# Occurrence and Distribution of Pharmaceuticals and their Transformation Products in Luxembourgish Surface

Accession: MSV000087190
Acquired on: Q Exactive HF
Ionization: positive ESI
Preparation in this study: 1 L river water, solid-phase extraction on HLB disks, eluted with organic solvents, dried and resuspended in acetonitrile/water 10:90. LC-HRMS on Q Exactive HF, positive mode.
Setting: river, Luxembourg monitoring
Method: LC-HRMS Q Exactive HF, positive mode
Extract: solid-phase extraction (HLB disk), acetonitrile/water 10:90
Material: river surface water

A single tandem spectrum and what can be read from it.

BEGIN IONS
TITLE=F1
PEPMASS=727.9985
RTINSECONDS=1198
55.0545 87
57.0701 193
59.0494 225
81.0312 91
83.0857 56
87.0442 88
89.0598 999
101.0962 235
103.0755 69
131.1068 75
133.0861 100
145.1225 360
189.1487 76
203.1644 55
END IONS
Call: Small ions: 103.0755 C5H11O2+, 101.0962 C6H13O+, 89.0598 C4H9O2+, 87.0442 C4H7O2+, 83.0857 C6H11+, 59.0494 C3H7O+, 57.0701 C4H9+, 55.0545 C4H7+. Possible markers: 89.0598 (polyethylene glycol unit).
